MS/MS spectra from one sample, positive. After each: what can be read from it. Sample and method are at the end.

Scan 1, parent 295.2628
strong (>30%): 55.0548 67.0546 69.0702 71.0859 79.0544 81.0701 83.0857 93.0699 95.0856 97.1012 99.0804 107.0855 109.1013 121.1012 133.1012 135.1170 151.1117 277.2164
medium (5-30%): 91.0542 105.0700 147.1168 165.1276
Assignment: Composition C19H35O2+; not identified further. Confidence 1.00. RT 7.6 min.
Fragment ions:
  165.1276: C11H17O+
  151.1117: C10H15O+
  147.1168: C11H15+
  109.1013: C8H13+
  107.0855: C8H11+
  105.0700: C8H9+
  99.0804: C6H11O+
  97.1012: C7H13+
  95.0856: C7H11+
  93.0699: C7H9+
  91.0542: C7H7+
  83.0857: C6H11+
  81.0701: C6H9+
  79.0544: C6H7+
  71.0859: C5H11+
  69.0702: C5H9+
  67.0546: C5H7+
  55.0548: C4H7+

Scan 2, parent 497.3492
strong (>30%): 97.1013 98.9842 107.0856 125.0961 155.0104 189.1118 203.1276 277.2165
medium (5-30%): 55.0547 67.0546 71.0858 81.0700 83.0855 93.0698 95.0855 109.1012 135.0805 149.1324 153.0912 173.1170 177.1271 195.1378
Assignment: Best ion formula, uncertain: C28H49O7+. This ion alone may not settle the call. Confidence 0.55. RT 7.7 min.
Fragment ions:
  277.2165: C18H29O2+
  203.1276: C10H19O4+
  195.1378: C12H19O2+
  189.1118: C9H17O4+
  177.1271: C12H17O+
  173.1170: C9H17O3+
  153.0912: C9H13O2+
  149.1324: C11H17+
  135.0805: C9H11O+
  125.0961: C8H13O+
  109.1012: C8H13+
  107.0856: C8H11+
  97.1013: C7H13+
  95.0855: C7H11+
  93.0698: C7H9+
  83.0855: C6H11+
  81.0700: C6H9+
  71.0858: C5H11+
  67.0546: C5H7+
  55.0547: C4H7+

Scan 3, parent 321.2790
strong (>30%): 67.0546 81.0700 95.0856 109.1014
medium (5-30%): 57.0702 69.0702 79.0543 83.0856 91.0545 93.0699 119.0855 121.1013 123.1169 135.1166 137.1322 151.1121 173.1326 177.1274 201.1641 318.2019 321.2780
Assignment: Tentatively the lipid FA 20:2;O methyl ester (C21H38O3, [M+H-H2O]+). Confidence 0.82. RT 7.7 min.
Fragment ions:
  321.2780: C21H37O2+ precursor
  177.1274: C12H17O+
  173.1326: C13H17+
  151.1121: C10H15O+
  137.1322: C10H17+
  123.1169: C9H15+
  119.0855: C9H11+
  109.1014: C8H13+
  95.0856: C7H11+
  93.0699: C7H9+
  91.0545: C7H7+
  83.0856: C6H11+
  81.0700: C6H9+
  79.0543: C6H7+
  69.0702: C5H9+
  67.0546: C5H7+
  57.0702: C4H9+

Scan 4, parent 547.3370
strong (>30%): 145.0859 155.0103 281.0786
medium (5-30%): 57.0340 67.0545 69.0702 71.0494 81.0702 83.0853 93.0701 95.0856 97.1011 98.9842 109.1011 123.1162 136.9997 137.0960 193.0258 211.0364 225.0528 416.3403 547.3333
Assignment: C28H52O8P+; most likely C28H51O8P as [M+H]+. No structure assigned. Confidence 0.85. RT 7.8 min.
Fragment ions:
  547.3333: C28H52O8P+ precursor
  281.0786: C10H18O7P+
  225.0528: C7H14O6P+
  211.0364: C6H12O6P+
  193.0258: C6H10O5P+
  155.0103: C3H8O5P+
  145.0859: C7H13O3+
  137.0960: C9H13O+
  136.9997: C3H6O4P+
  123.1162: C9H15+
  109.1011: C8H13+
  98.9842: H4O4P+
  97.1011: C7H13+
  95.0856: C7H11+
  93.0701: C7H9+
  83.0853: C6H11+
  81.0702: C6H9+
  71.0494: C4H7O+
  69.0702: C5H9+
  67.0545: C5H7+
  57.0340: C3H5O+

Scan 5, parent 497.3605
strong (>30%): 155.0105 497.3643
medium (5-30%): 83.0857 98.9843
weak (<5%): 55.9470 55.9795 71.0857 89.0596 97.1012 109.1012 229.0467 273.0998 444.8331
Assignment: Tentative formulas, best first: C25H54O7P+, score 0.64; C30H50NaO4+, score 0.22. The first would be C25H53O7P as [M+H]+. If C25H54O7P+: fragments: 229.0467 C6H14O7P+, 155.0105 C3H8O5P+, 109.1012 C8H13+, 98.9843 H4O4P+, 97.1012 C7H13+, 83.0857 C6H11+, 71.0857 C5H11+. RT 7.8 min.

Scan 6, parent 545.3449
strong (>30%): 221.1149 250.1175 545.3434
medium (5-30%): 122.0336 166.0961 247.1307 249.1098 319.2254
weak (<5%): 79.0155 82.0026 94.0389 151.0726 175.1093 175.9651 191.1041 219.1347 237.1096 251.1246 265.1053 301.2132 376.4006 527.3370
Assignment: Best ion formula, uncertain: C30H50NaO7+. A better scan would help confirm this. Confidence 0.75. RT 7.9 min.
Fragment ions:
  545.3434: C30H50NaO7+ precursor
  301.2132: C18H30NaO2+
  265.1053: C12H18NaO5+
  251.1246: C12H20NaO4+
  249.1098: C12H18NaO4+
  247.1307: C13H20NaO3+
  237.1096: C11H18NaO4+
  221.1149: C11H18NaO3+
  175.1093: C10H16NaO+
  151.0726: C7H12NaO2+
  79.0155: C3H4NaO+

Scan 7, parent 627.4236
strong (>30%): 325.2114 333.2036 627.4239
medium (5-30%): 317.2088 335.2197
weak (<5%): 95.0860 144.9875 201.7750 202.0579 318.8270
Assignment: Best ion formula, uncertain: C36H60NaO7+. Confidence 0.76. RT 7.9 min.
Fragment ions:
  627.4239: C36H60NaO7+ precursor
  335.2197: C18H32NaO4+
  333.2036: C18H30NaO4+
  317.2088: C18H30NaO3+

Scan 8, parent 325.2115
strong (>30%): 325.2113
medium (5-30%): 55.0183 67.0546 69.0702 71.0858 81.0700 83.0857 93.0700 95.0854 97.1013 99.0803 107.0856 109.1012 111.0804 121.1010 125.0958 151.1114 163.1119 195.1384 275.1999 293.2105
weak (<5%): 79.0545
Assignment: Fragments with one fitting formula: 163.1119 C11H15O+, 151.1114 C10H15O+, 125.0958 C8H13O+, 111.0804 C7H11O+, 109.1012 C8H13+, 107.0856 C8H11+, 99.0803 C6H11O+, 97.1013 C7H13+, 95.0854 C7H11+, 93.0700 C7H9+, 83.0857 C6H11+, 81.0700 C6H9+, 79.0545 C6H7+, 71.0858 C5H11+, 69.0702 C5H9+, 67.0546 C5H7+, 55.0183 C3H3O+. RT 8.0 min.

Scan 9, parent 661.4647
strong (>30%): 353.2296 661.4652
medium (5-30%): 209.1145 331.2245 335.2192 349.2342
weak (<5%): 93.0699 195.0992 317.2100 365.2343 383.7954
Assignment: Not annotated. RT 8.0 min.

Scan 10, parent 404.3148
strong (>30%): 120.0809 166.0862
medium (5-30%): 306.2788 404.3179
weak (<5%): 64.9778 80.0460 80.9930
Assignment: [M+H]+ of C25H41NO3; a weak lead is Phe-C16:0, CCCCCCCCCCCCCCCC(=O)NC(Cc1ccccc1)C(=O)O or something close to it. Confidence 0.50. RT 8.2 min.
Chance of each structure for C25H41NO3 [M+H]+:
  Phe-C16:0, CCCCCCCCCCCCCCCC(=O)NC(Cc1ccccc1)C(=O)O: 50%
  not listed: 50%
Fragment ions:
  404.3179: C25H42NO3+ precursor
  306.2788: C20H36NO+ loss of C5H6O2
  166.0862: C9H12NO2+
  120.0809: C8H10N+

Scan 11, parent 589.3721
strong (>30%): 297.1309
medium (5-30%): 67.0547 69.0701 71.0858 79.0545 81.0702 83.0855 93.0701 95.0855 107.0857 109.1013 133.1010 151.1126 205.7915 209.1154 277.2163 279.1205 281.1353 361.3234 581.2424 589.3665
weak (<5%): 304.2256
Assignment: Best ion formula, uncertain: C32H54NaO8+. This ion alone may not settle the call. Confidence 0.57. RT 8.2 min.
Fragment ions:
  589.3665: C32H54NaO8+ precursor
  297.1309: C13H22NaO6+
  281.1353: C13H22NaO5+
  279.1205: C13H20NaO5+
  277.2163: C18H29O2+
  209.1154: C10H18NaO3+
  151.1126: C10H15O+
  109.1013: C8H13+
  107.0857: C8H11+
  95.0855: C7H11+
  93.0701: C7H9+
  83.0855: C6H11+
  81.0702: C6H9+
  79.0545: C6H7+
  71.0858: C5H11+
  69.0701: C5H9+
  67.0547: C5H7+

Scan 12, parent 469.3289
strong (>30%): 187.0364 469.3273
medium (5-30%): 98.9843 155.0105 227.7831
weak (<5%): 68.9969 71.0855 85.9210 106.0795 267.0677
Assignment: Best ion formula, uncertain: C28H46NaO4+. This ion alone may not settle the call. Confidence 0.87. RT 8.2 min.
Fragment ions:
  469.3273: C28H46NaO4+ precursor
  187.0364: C9H8NaO3+
  71.0855: C5H11+
  68.9969: C3HO2+

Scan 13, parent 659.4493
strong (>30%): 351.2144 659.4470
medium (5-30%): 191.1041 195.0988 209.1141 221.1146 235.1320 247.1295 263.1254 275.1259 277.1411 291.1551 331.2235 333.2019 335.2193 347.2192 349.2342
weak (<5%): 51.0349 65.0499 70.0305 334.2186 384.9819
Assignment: Unknown. RT 8.3 min.

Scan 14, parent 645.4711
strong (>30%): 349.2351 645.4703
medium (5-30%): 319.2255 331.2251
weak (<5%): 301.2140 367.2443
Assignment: [M+Na]+ of C37H66O7; a weak lead is CCCCCCCCC(O)C1CCC(C2CCC(C(O)CCCCCCCCCC(O)CCCCC3=CC(C)OC3=O)O2)O1 or something close to it. A better scan would help confirm this. Confidence 0.51. RT 8.3 min.
Fragment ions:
  645.4703: C37H66NaO7+ precursor
  349.2351: C19H34NaO4+
  331.2251: C19H32NaO3+
  301.2140: C18H30NaO2+

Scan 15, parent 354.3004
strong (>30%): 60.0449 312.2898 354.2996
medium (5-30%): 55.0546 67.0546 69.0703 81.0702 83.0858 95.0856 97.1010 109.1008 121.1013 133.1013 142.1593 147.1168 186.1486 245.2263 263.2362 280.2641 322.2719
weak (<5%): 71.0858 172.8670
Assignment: C21H40NO3+; most likely C21H39NO3 as [M+H]+. No structure assigned. Class: Fatty Acyls. Confidence 0.76. RT 8.3 min.
Chance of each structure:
  methyl 10-acetamido-9-hydroxyoctadecanoate, CCCCCCCCC(NC(C)=O)C(O)CCCCCCCC(=O)OC as [M+H-H2O]+: 18%
  CCCCCCCCC1N=C(C)OC1CCCCCCCC(=O)OC as [M+H]+: 8%
  methyl 8-[(2S,3R)-1-acetyl-3-octylaziridin-2-yl]octanoate, CCCCCCCCC1C(CCCCCCCC(=O)OC)N1C(C)=O as [M+H]+: 7%
  CCCCCCCCC1OC(C)=NC1CCCCCCCC(=O)OC as [M+H]+: 6%
  not listed: 61%
Fragment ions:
  354.2996: C21H40NO3+ precursor
  312.2898: C19H38NO2+ loss of C2H2O
  280.2641: C18H34NO+ loss of C3H6O2
  263.2362: C18H31O+ loss of C3H9NO2
  245.2263: C18H29+
  186.1486: C10H20NO2+
  147.1168: C11H15+
  142.1593: C9H20N+
  109.1008: C8H13+
  97.1010: C7H13+
  95.0856: C7H11+
  83.0858: C6H11+
  81.0702: C6H9+
  71.0858: C5H11+
  69.0703: C5H9+
  67.0546: C5H7+
  60.0449: C2H6NO+
  55.0546: C4H7+

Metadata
Source given for the study: environmental samples
Acquired on: Q Exactive
Study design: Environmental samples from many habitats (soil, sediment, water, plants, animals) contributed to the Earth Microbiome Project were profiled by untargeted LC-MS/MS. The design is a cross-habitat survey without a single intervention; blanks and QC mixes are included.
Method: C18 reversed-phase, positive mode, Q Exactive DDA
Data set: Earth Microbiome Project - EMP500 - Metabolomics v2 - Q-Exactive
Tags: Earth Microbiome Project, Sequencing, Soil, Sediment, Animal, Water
